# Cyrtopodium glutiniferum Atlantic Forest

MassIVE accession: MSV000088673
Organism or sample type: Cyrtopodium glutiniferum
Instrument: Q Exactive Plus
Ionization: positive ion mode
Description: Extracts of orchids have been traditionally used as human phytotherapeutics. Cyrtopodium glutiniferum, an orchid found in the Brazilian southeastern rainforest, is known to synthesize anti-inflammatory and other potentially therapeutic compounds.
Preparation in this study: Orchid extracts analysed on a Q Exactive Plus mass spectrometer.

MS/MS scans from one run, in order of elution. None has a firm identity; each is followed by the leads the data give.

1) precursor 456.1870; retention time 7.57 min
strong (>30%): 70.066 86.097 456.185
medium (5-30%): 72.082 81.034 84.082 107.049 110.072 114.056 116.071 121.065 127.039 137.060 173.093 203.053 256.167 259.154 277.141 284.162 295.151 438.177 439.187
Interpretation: Neutral losses: H2O to 438.177. Fragments with one fitting formula: 173.093 C7H13N2O3+, 127.039 C6H7O3+, 121.065 C8H9O+, 116.071 C5H10NO2+, 114.056 C5H8NO2+, 110.072 C5H8N3+, 107.049 C7H7O+, 86.097 C5H12N+, 84.082 C5H10N+, 81.034 C5H5O+, 72.082 C4H10N+, 70.066 C4H8N+. Possible markers: 86.097 (leucine or isoleucine immonium), 70.066 (proline immonium). No formula scored well. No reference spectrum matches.

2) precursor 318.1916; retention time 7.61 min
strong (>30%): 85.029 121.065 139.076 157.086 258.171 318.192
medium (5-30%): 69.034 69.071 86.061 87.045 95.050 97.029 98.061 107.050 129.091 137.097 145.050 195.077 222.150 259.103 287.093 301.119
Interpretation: Tentative composition C15H28NO6+.
Peak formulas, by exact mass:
  318.192 C15H28NO6+ (precursor)
  258.171 C13H24NO4+ (C2H4O2 lost)
  222.150 C13H20NO2+ (C2H8O4 lost)
  157.086 C8H13O3+ (C7H15NO3 lost)
  145.050 C6H9O4+ (C9H19NO2 lost)
  139.076 C8H11O2+ (C7H17NO4 lost)
  137.097 C9H13O+ (C6H15NO5 lost)
  129.091 C7H13O2+ (C8H15NO4 lost)
  121.065 C8H9O+ (C7H19NO5 lost)
  107.050 C7H7O+
  98.061 C5H8NO+
  97.029 C5H5O2+
  95.050 C6H7O+
  87.045 C4H7O2+
  86.061 C4H8NO+
  85.029 C4H5O2+
  69.071 C5H9+
  69.034 C4H5O+

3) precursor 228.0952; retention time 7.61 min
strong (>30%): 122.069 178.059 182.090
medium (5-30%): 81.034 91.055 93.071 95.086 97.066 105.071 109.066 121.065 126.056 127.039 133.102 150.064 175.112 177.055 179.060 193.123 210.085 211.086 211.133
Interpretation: Neutral losses: H2O to 210.085, CH2O2 to 182.090. No formula scored well. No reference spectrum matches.

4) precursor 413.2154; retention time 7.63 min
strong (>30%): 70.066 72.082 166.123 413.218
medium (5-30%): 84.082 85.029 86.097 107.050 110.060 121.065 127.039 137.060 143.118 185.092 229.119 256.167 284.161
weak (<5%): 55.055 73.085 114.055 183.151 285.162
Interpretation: Fragments with one fitting formula: 166.123 C10H16NO+, 143.118 C7H15N2O+, 137.060 C8H9O2+, 127.039 C6H7O3+, 121.065 C8H9O+, 110.060 C6H8NO+, 107.050 C7H7O+, 86.097 C5H12N+, 85.029 C4H5O2+, 84.082 C5H10N+, 70.066 C4H8N+. Possible markers: 70.066 (proline immonium). No formula scored well. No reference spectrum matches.

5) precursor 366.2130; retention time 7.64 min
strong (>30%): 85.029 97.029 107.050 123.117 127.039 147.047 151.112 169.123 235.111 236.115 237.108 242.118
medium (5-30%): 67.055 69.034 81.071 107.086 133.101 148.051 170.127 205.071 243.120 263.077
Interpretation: The ion is C16H32NO8+. A better scan would help confirm this.
Peak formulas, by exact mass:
  236.115 C9H18NO6+ (C7H14O2 lost)
  205.071 C8H13O6+ (C8H19NO2 lost)
  169.123 C10H17O2+ (C6H15NO6 lost)
  151.112 C10H15O+
  133.101 C10H13+
  127.039 C6H7O3+
  123.117 C9H15+
  107.086 C8H11+
  107.050 C7H7O+
  97.029 C5H5O2+
  85.029 C4H5O2+
  81.071 C6H9+
  69.034 C4H5O+
  67.055 C5H7+

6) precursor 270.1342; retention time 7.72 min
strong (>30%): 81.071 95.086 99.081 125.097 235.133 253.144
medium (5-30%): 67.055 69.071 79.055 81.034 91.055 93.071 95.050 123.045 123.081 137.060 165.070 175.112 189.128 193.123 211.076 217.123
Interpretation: Tentative composition C13H20NO5+.
Peak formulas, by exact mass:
  193.123 C12H17O2+ (CH3NO3 lost)
  175.112 C12H15O+ (CH5NO4 lost)
  137.060 C8H9O2+ (C5H11NO3 lost)
  125.097 C8H13O+ (C5H7NO4 lost)
  123.081 C8H11O+ (C5H9NO4 lost)
  123.045 C7H7O2+ (C6H13NO3 lost)
  99.081 C6H11O+ (C7H9NO4 lost)
  95.086 C7H11+ (C6H9NO5 lost)
  95.050 C6H7O+ (C7H13NO4 lost)
  93.071 C7H9+ (C6H11NO5 lost)
  91.055 C7H7+ (C6H13NO5 lost)
  81.071 C6H9+ (C7H11NO5 lost)
  81.034 C5H5O+ (C8H15NO4 lost)
  79.055 C6H7+ (C7H13NO5 lost)
  69.071 C5H9+
  67.055 C5H7+

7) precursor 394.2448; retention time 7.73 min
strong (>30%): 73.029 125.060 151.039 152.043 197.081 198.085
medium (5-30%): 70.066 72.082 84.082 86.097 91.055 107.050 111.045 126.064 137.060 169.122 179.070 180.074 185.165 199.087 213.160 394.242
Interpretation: Fragments with one fitting formula: 151.039 C8H7O3+, 125.060 C7H9O2+, 111.045 C6H7O2+, 107.050 C7H7O+, 91.055 C7H7+, 86.097 C5H12N+, 84.082 C5H10N+, 73.029 C3H5O2+, 72.082 C4H10N+, 70.066 C4H8N+. Possible markers: 86.097 (leucine or isoleucine immonium), 70.066 (proline immonium). No formula scored well. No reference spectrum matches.

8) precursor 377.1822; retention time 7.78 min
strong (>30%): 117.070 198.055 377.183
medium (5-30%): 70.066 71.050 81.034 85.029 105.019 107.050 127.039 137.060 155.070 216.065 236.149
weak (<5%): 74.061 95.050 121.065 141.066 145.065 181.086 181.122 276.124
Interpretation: Formula candidates: C18H25N4O5+, score 0.56. The first would be C18H24N4O5 as [M+H]+. Assuming C18H25N4O5+: main product ions: 276.124 C15H18NO4+, 198.055 C12H8NO2+, 181.086 C10H13O3+, 145.065 C10H9O+, 141.066 C6H9N2O2+, 137.060 C8H9O2+, 127.039 C6H7O3+, 121.065 C8H9O+, 117.070 C9H9+, 107.050 C7H7O+, 105.019 C3H5O4+, 95.050 C6H7O+, 85.029 C4H5O2+, 81.034 C5H5O+, 74.061 C3H8NO+, 71.050 C4H7O+, 70.066 C4H8N+. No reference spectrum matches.

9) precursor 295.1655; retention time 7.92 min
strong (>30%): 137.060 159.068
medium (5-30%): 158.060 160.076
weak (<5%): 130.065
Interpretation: Tentative composition C15H23N2O4+.
Peak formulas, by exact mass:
  160.076 C10H10NO+ (C5H13NO3 lost)
  159.068 C10H9NO+•
  158.060 C10H8NO+ (C5H15NO3 lost)
  137.060 C8H9O2+ (C7H14N2O2 lost)
  130.065 C9H8N+ (C6H15NO4 lost)

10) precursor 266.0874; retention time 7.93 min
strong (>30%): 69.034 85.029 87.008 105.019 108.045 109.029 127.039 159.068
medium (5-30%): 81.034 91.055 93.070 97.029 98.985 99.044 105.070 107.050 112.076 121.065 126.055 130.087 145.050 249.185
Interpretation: Likely formula C9H15NO8 ([M+H]+, ion C9H16NO8+).
Peak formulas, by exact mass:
  145.050 C6H9O4+ (C3H7NO4 lost)
  130.087 C6H12NO2+ (C3H4O6 lost)
  127.039 C6H7O3+ (C3H9NO5 lost)
  126.055 C6H8NO2+ (C3H8O6 lost)
  121.065 C8H9O+ (CH7NO7 lost)
  112.076 C6H10NO+ (C3H6O7 lost)
  109.029 C6H5O2+ (C3H11NO6 lost)
  108.045 C6H6NO+ (C3H10O7 lost)
  107.050 C7H7O+ (C2H9NO7 lost)
  105.070 C8H9+ (CH7NO8 lost)
  105.019 C3H5O4+ (C6H11NO4 lost)
  99.044 C5H7O2+ (C4H9NO6 lost)
  97.029 C5H5O2+ (C4H11NO6 lost)
  93.070 C7H9+ (C2H7NO8 lost)
  91.055 C7H7+ (C2H9NO8 lost)
  87.008 C3H3O3+ (C6H13NO5 lost)
  85.029 C4H5O2+ (C5H11NO6 lost)
  81.034 C5H5O+ (C4H11NO7 lost)
  69.034 C4H5O+ (C5H11NO7 lost)
Ranked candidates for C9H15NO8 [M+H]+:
  0.10 NC1OC(COC(=O)CC(=O)O)C(O)C(O)C1O (in silico)
  0.03 NC1C(O)OC(COC(=O)CC(=O)O)C(O)C1O (in silico)
  0.87 something else

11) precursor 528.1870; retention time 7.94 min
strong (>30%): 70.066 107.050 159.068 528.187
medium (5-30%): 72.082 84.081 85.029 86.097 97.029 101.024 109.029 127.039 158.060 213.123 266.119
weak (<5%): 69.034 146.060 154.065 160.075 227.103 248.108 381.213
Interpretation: Fragments with one fitting formula: 127.039 C6H7O3+, 109.029 C6H5O2+, 107.050 C7H7O+, 101.024 C4H5O3+, 97.029 C5H5O2+, 86.097 C5H12N+, 85.029 C4H5O2+, 84.081 C5H10N+, 69.034 C4H5O+. Possible markers: 86.097 (leucine or isoleucine immonium). No formula scored well. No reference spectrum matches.

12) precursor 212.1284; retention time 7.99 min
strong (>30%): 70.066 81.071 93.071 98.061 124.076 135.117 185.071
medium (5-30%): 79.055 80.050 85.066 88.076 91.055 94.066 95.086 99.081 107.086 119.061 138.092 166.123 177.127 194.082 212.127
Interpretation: The ion is C11H18NO3+.
Peak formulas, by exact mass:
  212.127 C11H18NO3+ (precursor)
  166.123 C10H16NO+ (CH2O2 lost)
  138.092 C8H12NO+ (C3H6O2 lost)
  135.117 C10H15+ (CH3NO3 lost)
  124.076 C7H10NO+ (C4H8O2 lost)
  107.086 C8H11+ (C3H7NO3 lost)
  99.081 C6H11O+ (C5H7NO2 lost)
  98.061 C5H8NO+ (C6H10O2 lost)
  95.086 C7H11+ (C4H7NO3 lost)
  94.066 C6H8N+ (C5H10O3 lost)
  93.071 C7H9+ (C4H9NO3 lost)
  91.055 C7H7+ (C4H11NO3 lost)
  88.076 C4H10NO+ (C7H8O2 lost)
  85.066 C5H9O+ (C6H9NO2 lost)
  81.071 C6H9+ (C5H9NO3 lost)
  80.050 C5H6N+ (C6H12O3 lost)
  79.055 C6H7+ (C5H11NO3 lost)
  70.066 C4H8N+ (C7H10O3 lost)

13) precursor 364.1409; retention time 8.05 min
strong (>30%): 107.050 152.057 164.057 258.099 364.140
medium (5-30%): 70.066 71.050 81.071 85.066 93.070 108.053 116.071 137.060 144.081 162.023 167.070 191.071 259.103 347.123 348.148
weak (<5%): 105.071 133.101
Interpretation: Fragments with one fitting formula: 164.057 C6H6N5O+, 116.071 C5H10NO2+, 107.050 C7H7O+, 93.070 C7H9+, 85.066 C5H9O+, 81.071 C6H9+, 71.050 C4H7O+, 70.066 C4H8N+. Formula candidates: C19H18N5O3+, score 0.47. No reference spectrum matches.

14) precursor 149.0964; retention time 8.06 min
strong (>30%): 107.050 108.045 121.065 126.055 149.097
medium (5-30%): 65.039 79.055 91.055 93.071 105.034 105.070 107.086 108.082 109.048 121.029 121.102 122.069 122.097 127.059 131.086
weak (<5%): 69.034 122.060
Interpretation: The ion is C10H13O+.

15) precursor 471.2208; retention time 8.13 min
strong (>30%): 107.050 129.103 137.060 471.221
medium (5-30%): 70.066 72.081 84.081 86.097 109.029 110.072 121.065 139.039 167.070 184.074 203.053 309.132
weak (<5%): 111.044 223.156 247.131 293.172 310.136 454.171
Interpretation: Fragments with one fitting formula: 129.103 C6H13N2O+, 121.065 C8H9O+, 111.044 C6H7O2+, 110.072 C5H8N3+, 109.029 C6H5O2+, 107.050 C7H7O+, 86.097 C5H12N+, 84.081 C5H10N+, 72.081 C4H10N+, 70.066 C4H8N+. Possible markers: 110.072 (histidine immonium), 84.081 (lysine or pipecolate immonium). Formula candidates: C19H31N6O8+, score 0.25. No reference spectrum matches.
